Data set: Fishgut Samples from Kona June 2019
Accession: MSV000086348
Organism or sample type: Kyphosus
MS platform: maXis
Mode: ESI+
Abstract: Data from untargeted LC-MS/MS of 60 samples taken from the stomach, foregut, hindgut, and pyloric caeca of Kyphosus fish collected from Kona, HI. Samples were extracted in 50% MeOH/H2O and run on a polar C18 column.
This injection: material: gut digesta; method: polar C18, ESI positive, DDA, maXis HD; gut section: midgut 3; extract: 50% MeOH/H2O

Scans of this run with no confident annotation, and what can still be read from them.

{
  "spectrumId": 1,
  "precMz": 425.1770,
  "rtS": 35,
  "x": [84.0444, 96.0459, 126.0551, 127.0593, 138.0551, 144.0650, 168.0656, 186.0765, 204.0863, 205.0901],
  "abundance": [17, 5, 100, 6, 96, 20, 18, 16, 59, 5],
  "ann": ["C4H6NO+", "", "C6H8NO2+", "", "C7H8NO2+", "C6H10NO3+", "C8H10NO3+", "C8H12NO4+", "C8H14NO5+", ""]
}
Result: Tentatively NAGOS-2, CC(=O)NC1C(O)OC(CO)C(OC2OC(CO)C(O)C(O)C2NC(C)=O)C1O or a related isomer (C16H28N2O11, [M+H]+).
Candidates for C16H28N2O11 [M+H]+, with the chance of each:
  NAGOS-2, CC(=O)NC1C(O)OC(CO)C(OC2OC(CO)C(O)C(O)C2NC(C)=O)C1O, p=0.35
  GlcpNAc-(1->3)-GalpNAc, CC(=O)NC1C(OC2C(O)C(CO)OC(O)C2NC(C)=O)OC(CO)C(O)C1O, p=0.20
  CC(=O)NC1C(O)OC(COC2OC(CO)C(O)C(O)C2NC(C)=O)C(O)C1O, p=0.05
  alpha-GalpNAc-(1->3)-GalfNAc, CC(=O)NC1C(OC2C(NC(C)=O)C(O)OC2C(O)CO)OC(CO)C(O)C1O, p=0.04
  other, p=0.36

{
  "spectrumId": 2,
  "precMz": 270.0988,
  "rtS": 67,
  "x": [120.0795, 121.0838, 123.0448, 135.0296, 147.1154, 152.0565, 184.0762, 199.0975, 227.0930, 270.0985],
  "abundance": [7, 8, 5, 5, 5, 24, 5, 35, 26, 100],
  "ann": ["", "", "C7H7O2+", "C5H3N4O+", "", "C5H6N5O+", "", "C11H11N4+ (C2HNO2 lost)", "C12H11N4O+ (HNCO lost)", "C13H12N5O2+ (precursor)"]
}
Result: Ion C13H12N5O2+, likely [M+H]+ of C13H11N5O2; structure open.
Candidates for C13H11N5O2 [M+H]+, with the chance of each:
  O=c1[nH]cc(-c2cc(C3CC3)c3nccn3n2)c(=O)[nH]1, p=0.16
  8-(2,3-dihydro-1H-indol-6-yl)-3,7-dihydropurine-2,6-dione, O=c1[nH]c(=O)c2[nH]c(-c3ccc4c(c3)NCC4)nc2[nH]1, p=0.05
  O=c1[nH]cc(-c2ccc3nc(C4CC4)cn3n2)c(=O)[nH]1, p=0.04
  other, p=0.75

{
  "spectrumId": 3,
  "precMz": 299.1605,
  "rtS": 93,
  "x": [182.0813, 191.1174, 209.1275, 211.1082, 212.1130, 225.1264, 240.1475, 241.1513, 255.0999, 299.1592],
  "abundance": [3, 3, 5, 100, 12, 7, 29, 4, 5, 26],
  "ann": ["", "", "C11H17N2O2+ (C3H6O3 lost)", "C10H15N2O3+ (C4H8O2 lost)", "", "", "C12H20N2O3+•", "", "", "C14H23N2O5+ (precursor)"]
}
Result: Tentative composition C14H23N2O5+.

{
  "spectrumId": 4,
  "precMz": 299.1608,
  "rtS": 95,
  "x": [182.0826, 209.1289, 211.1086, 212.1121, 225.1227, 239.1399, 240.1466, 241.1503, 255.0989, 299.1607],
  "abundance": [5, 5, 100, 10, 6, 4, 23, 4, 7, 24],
  "ann": ["", "C11H17N2O2+ (C3H6O3 lost)", "C10H15N2O3+ (C4H8O2 lost)", "", "C11H17N2O3+ (C3H6O2 lost)", "", "C12H20N2O3+•", "", "C11H15N2O5+ (C3H8 lost)", "C14H23N2O5+ (precursor)"]
}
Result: Tentative composition C14H23N2O5+.

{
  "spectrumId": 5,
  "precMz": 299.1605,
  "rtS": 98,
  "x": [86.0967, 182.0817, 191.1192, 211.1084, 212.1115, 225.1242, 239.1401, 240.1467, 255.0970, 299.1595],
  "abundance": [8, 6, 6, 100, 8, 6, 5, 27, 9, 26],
  "ann": ["C5H12N+", "C9H12NO3+", "", "C10H15N2O3+ (C4H8O2 lost)", "", "C11H17N2O3+ (C3H6O2 lost)", "C12H19N2O3+ (C2H4O2 lost)", "C12H20N2O3+•", "C11H15N2O5+ (C3H8 lost)", "C14H23N2O5+ (precursor)"]
}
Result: Tentative composition C14H23N2O5+.

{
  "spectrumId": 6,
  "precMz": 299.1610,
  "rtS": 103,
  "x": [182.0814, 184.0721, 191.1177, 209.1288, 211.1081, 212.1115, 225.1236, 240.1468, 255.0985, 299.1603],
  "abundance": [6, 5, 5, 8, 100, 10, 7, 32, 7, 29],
  "ann": ["C9H12NO3+", "", "C11H15N2O+", "C11H17N2O2+ (C3H6O3 lost)", "C10H15N2O3+ (C4H8O2 lost)", "", "C11H17N2O3+ (C3H6O2 lost)", "C12H20N2O3+•", "C11H15N2O5+ (C3H8 lost)", "C14H23N2O5+ (precursor)"]
}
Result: Tentative composition C14H23N2O5+.

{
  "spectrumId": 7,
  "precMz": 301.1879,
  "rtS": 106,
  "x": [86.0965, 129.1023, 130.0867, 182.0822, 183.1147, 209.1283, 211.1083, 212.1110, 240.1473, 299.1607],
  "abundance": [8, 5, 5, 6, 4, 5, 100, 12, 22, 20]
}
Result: Fragments with one fitting formula: 130.0867 C6H12NO2+, 86.0965 C5H12N+. Formula: undetermined. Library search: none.

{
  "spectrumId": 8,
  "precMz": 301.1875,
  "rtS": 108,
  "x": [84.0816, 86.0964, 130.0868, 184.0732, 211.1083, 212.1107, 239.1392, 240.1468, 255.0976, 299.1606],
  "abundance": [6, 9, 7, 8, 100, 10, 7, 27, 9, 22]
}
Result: Fragments with one fitting formula: 130.0868 C6H12NO2+, 86.0964 C5H12N+, 84.0816 C5H10N+. Tentative formulas, best first: C13H25N4O4+ (72% of fragment height). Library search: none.

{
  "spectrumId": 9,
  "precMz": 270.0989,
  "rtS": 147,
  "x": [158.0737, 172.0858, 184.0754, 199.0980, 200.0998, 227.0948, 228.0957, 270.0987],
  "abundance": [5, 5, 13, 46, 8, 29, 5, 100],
  "ann": ["", "", "", "C11H11N4+ (C2HNO2 lost)", "", "", "", "C13H12N5O2+ (precursor)"]
}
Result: Tentative composition C13H12N5O2+. The call may need more than this one scan.
Candidates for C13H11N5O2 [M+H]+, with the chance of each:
  Cn1c(=O)[nH]c(=O)c2c1nc1n2Cc2ccccc2N1 (in silico), p=0.04
  Cn1c(=O)[nH]c(=O)c2c1nc1n(C)c3ccccc3n21 (in silico), p=0.04
  O=c1[nH]cc(-c2cc(C3CC3)c3nccn3n2)c(=O)[nH]1, p=0.03
  other, p=0.89

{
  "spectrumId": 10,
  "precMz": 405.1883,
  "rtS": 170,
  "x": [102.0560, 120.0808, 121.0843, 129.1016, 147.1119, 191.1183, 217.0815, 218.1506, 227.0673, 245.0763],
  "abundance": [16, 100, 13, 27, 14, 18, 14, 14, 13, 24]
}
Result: Fragments with one fitting formula: 120.0808 C8H10N+. Possible markers: 120.0808 (phenylalanine immonium). Formula: undetermined. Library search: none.

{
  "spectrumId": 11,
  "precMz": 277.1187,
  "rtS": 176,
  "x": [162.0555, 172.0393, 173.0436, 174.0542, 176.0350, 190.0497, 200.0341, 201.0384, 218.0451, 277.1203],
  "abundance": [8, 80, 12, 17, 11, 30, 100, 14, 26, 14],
  "ann": ["C9H8NO2+", "C10H6NO2+", "", "C10H8NO2+", "C9H6NO3+", "C10H8NO3+ (C4H9NO lost)", "C11H6NO3+ (C3H11NO lost)", "", "C11H8NO4+ (C3H9N lost)", "C14H17N2O4+ (precursor)"]
}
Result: Tentative composition C14H17N2O4+.

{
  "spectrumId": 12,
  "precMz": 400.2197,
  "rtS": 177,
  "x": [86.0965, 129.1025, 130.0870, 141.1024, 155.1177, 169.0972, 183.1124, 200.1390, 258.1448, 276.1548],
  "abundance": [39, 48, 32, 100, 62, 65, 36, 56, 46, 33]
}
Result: Fragments with one fitting formula: 169.0972 C8H13N2O2+, 141.1024 C7H13N2O+, 130.0870 C6H12NO2+, 129.1025 C6H13N2O+, 86.0965 C5H12N+. Possible markers: 86.0965 (leucine or isoleucine immonium). Tentative formulas, best first: C17H30N5O6+ (97% of fragment height). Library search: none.

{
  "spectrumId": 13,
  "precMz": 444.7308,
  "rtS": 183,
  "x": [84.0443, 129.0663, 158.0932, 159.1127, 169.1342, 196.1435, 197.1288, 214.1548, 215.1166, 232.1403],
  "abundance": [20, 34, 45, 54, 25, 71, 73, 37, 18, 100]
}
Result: Fragments with one fitting formula: 169.1342 C9H17N2O+, 129.0663 C5H9N2O2+, 84.0443 C4H6NO+. Possible markers: 84.0443 (glutamate or glutamine fragment). Formula: undetermined. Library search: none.

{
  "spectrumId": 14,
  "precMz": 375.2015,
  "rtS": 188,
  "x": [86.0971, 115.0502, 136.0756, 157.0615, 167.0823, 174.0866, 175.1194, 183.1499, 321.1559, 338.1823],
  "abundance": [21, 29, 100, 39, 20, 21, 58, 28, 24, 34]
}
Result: Fragments with one fitting formula: 174.0866 C6H12N3O3+, 115.0502 C4H7N2O2+, 86.0971 C5H12N+. Possible markers: 86.0971 (leucine or isoleucine immonium). Formula: undetermined. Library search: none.

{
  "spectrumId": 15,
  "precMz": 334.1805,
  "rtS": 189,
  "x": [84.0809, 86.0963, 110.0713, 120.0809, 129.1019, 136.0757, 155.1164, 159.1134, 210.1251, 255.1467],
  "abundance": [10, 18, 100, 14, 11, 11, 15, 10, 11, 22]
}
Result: Fragments with one fitting formula: 136.0757 C8H10NO+, 120.0809 C8H10N+, 110.0713 C5H8N3+, 86.0963 C5H12N+, 84.0809 C5H10N+. Possible markers: 110.0713 (histidine immonium), 86.0963 (leucine or isoleucine immonium). Formula: undetermined. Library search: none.

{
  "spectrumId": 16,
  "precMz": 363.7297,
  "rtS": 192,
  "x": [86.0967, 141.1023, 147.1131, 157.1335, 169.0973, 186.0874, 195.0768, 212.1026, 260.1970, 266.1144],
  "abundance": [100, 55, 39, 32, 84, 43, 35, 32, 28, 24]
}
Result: Fragments with one fitting formula: 157.1335 C8H17N2O+, 147.1131 C6H15N2O2+, 141.1023 C7H13N2O+, 86.0967 C5H12N+. Possible markers: 86.0967 (leucine or isoleucine immonium). Formula: undetermined. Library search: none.

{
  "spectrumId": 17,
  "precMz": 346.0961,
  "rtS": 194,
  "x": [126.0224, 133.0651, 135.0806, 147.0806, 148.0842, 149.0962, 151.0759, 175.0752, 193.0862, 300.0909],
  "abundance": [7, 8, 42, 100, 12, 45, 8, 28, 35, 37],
  "ann": ["C2H8NO3S+", "C9H9O+", "C9H11O+", "C10H11O+", "", "C10H13O+", "C9H11O2+", "C11H11O2+", "C11H13O3+", "C13H18NO5S+ (CH2O2 lost)"]
}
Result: Ion C14H20NO7S+, likely [M+H]+ of C14H19NO7S; structure open.

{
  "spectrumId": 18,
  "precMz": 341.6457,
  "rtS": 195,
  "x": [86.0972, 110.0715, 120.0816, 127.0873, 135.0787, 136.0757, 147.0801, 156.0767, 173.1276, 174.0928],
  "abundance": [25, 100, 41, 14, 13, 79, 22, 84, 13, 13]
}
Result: Fragments with one fitting formula: 136.0757 C8H10NO+, 127.0873 C6H11N2O+, 120.0816 C8H10N+, 110.0715 C5H8N3+, 86.0972 C5H12N+. Possible markers: 136.0757 (tyrosine immonium), 120.0816 (phenylalanine immonium), 110.0715 (histidine immonium). Formula: undetermined. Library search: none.

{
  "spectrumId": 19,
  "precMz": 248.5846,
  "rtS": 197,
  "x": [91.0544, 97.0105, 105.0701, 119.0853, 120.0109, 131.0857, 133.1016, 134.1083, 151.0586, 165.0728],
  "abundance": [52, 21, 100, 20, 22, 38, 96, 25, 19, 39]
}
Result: Formula: undetermined. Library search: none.

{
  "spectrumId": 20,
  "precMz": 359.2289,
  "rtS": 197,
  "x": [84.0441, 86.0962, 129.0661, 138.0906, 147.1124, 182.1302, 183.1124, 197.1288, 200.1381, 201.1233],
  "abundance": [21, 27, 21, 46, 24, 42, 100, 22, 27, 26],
  "ann": ["C4H6NO+", "C5H12N+", "C5H9N2O2+", "C8H12NO+", "C6H15N2O2+", "", "C9H15N2O2+", "C10H17N2O2+", "", "C9H17N2O3+"]
}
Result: Tentatively Gln-Val-Leu, CC(C)CC(NC(=O)C(NC(=O)C(N)CCC(N)=O)C(C)C)C(=O)O or a related isomer (C16H30N4O5, [M+H]+).
Candidates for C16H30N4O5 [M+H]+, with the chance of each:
  Gln-Val-Leu, CC(C)CC(NC(=O)C(NC(=O)C(N)CCC(N)=O)C(C)C)C(=O)O, p=0.37
  Gln-Val-Ile, CCC(C)C(NC(=O)C(NC(=O)C(N)CCC(N)=O)C(C)C)C(=O)O, p=0.11
  other, p=0.52

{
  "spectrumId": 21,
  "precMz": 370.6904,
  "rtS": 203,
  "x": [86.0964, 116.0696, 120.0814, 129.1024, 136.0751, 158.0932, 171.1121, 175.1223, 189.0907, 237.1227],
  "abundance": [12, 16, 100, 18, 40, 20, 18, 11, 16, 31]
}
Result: Fragments with one fitting formula: 129.1024 C6H13N2O+, 120.0814 C8H10N+, 86.0964 C5H12N+. Possible markers: 120.0814 (phenylalanine immonium). Formula: undetermined. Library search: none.

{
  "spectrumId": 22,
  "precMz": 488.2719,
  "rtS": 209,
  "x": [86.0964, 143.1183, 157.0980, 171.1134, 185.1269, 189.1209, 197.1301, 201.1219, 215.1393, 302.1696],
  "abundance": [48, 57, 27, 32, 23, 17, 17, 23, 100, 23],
  "ann": ["C5H12N+", "C7H15N2O+", "C7H13N2O2+", "C8H15N2O2+", "", "", "", "", "C10H19N2O3+", ""]
}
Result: Ion C21H38N5O8+, likely [M+H]+ of C21H37N5O8; structure open. A better scan would help confirm this.

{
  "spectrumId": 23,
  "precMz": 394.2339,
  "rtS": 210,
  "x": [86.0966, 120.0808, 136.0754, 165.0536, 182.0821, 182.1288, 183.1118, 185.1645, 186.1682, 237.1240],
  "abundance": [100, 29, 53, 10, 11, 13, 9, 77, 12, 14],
  "ann": ["C5H12N+", "C8H10N+", "C8H10NO+", "", "C9H12NO3+", "C9H16N3O+", "", "C10H21N2O+", "", "C12H17N2O3+"]
}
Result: Tentatively Val-Ile-Tyr, CCC(C)C(NC(=O)C(N)C(C)C)C(=O)NC(Cc1ccc(O)cc1)C(=O)O or a related isomer (C20H31N3O5, [M+H]+). Class: Polypeptides.

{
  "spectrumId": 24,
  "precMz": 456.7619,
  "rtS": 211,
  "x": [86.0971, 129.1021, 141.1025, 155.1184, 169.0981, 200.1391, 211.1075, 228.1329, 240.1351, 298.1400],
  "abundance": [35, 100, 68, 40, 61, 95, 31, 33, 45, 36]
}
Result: Fragments with one fitting formula: 155.1184 C8H15N2O+, 141.1025 C7H13N2O+, 86.0971 C5H12N+. Possible markers: 86.0971 (leucine or isoleucine immonium). Formula: undetermined. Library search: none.

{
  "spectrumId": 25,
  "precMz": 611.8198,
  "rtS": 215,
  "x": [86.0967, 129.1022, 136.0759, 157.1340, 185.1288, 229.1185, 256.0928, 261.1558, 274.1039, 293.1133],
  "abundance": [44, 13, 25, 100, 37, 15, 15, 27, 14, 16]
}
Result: Fragments with one fitting formula: 157.1340 C8H17N2O+, 136.0759 C8H10NO+, 129.1022 C6H13N2O+, 86.0967 C5H12N+. Possible markers: 136.0759 (tyrosine immonium), 86.0967 (leucine or isoleucine immonium). Formula: undetermined. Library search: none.

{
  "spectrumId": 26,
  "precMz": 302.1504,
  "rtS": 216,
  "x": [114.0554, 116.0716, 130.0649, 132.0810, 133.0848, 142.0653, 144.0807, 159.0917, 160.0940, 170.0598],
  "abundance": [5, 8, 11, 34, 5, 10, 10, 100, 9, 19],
  "ann": ["C5H8NO2+", "C5H10NO2+", "C9H8N+", "C9H10N+", "", "C10H8N+", "C10H10N+", "C10H11N2+", "", "C11H8NO+"]
}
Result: [M+H]+ of C16H19N3O3; probably trp-pro, NC(Cc1c[nH]c2ccccc12)C(=O)N1CCCC1C(=O)O or a near isomer.
Candidates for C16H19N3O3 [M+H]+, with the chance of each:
  trp-pro, NC(Cc1c[nH]c2ccccc12)C(=O)N1CCCC1C(=O)O, p=0.84
  other, p=0.16

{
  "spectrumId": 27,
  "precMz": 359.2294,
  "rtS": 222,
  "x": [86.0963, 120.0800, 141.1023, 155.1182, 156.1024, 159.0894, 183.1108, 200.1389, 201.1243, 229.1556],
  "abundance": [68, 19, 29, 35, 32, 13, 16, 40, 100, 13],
  "ann": ["C5H12N+", "C8H10N+", "C7H13N2O+", "C8H15N2O+", "C8H14NO2+", "", "", "C9H18N3O2+", "C9H17N2O3+", "C11H21N2O3+"]
}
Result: Tentatively Asn-Ile-Leu, CCC(C)C(NC(=O)C(N)CC(N)=O)C(=O)NC(CC(C)C)C(=O)O or a related isomer (C16H30N4O5, [M+H]+). Class: Polypeptides.

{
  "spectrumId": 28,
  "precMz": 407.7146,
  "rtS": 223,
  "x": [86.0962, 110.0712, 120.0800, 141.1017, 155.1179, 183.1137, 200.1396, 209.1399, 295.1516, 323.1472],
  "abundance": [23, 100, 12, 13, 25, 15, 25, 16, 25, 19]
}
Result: Fragments with one fitting formula: 155.1179 C8H15N2O+, 110.0712 C5H8N3+, 86.0962 C5H12N+. Possible markers: 110.0712 (histidine immonium), 86.0962 (leucine or isoleucine immonium). Formula: undetermined. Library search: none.

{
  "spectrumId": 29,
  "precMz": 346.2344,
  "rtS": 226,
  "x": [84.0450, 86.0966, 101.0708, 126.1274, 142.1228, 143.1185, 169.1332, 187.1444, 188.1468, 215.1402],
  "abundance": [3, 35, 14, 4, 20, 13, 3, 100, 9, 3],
  "ann": ["", "C5H12N+", "C4H9N2O+", "", "C8H16NO+", "C7H15N2O+", "", "C9H19N2O2+", "", ""]
}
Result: Tentatively Thr-Leu-Ile, CCC(C)C(NC(=O)C(CC(C)C)NC(=O)C(N)C(C)O)C(=O)O or a related isomer (C16H31N3O5, [M+H]+). Class: Polypeptides.
Candidates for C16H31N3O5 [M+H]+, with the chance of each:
  Thr-Ile-Leu, CCC(C)C(NC(=O)C(N)C(C)O)C(=O)NC(CC(C)C)C(=O)O, p=0.10
  Thr-Ile-Ile, CCC(C)C(NC(=O)C(NC(=O)C(N)C(C)O)C(C)CC)C(=O)O, p=0.08
  Thr-Leu-Ile, CCC(C)C(NC(=O)C(CC(C)C)NC(=O)C(N)C(C)O)C(=O)O, p=0.05
  Thr-Leu-Leu, CC(C)CC(NC(=O)C(CC(C)C)NC(=O)C(N)C(C)O)C(=O)O, p=0.04
  other, p=0.73

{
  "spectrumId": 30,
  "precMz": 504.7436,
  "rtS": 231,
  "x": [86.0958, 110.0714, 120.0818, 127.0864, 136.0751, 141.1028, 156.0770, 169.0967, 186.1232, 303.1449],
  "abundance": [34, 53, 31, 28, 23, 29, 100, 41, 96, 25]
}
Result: Fragments with one fitting formula: 141.1028 C7H13N2O+, 110.0714 C5H8N3+, 86.0958 C5H12N+. Possible markers: 110.0714 (histidine immonium), 86.0958 (leucine or isoleucine immonium). Formula: undetermined. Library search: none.

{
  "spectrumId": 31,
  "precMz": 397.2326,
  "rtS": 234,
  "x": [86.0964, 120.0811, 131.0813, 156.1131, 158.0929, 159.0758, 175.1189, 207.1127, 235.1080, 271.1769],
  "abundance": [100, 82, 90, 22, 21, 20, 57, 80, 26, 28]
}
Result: Fragments with one fitting formula: 159.0758 C6H11N2O3+, 156.1131 C7H14N3O+, 131.0813 C5H11N2O2+, 120.0811 C8H10N+, 86.0964 C5H12N+. Possible markers: 120.0811 (phenylalanine immonium), 86.0964 (leucine or isoleucine immonium). Tentative formulas, best first: C19H30N6NaO2+ (94% of fragment height). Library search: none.

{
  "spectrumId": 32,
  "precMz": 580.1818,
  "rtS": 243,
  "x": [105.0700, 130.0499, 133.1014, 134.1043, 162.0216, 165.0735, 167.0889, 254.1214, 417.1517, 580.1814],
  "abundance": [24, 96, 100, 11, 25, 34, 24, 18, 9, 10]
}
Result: Fragments with one fitting formula: 133.1014 C10H13+, 130.0499 C5H8NO3+, 105.0700 C8H9+. Formula: undetermined. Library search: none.

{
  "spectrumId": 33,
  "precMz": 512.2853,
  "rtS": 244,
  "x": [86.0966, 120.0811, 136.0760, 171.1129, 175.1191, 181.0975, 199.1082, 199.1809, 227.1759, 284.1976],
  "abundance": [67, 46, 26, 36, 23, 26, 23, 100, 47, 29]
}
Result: Fragments with one fitting formula: 171.1129 C8H15N2O2+, 136.0760 C8H10NO+, 120.0811 C8H10N+, 86.0966 C5H12N+. Possible markers: 136.0760 (tyrosine immonium), 120.0811 (phenylalanine immonium), 86.0966 (leucine or isoleucine immonium). Formula: undetermined. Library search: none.

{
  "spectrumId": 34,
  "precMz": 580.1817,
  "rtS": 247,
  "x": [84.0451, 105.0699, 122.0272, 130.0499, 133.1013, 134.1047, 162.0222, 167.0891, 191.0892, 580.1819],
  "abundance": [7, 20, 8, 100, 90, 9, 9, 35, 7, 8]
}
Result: Fragments with one fitting formula: 133.1013 C10H13+, 130.0499 C5H8NO3+, 105.0699 C8H9+, 84.0451 C4H6NO+. Formula: undetermined. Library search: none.
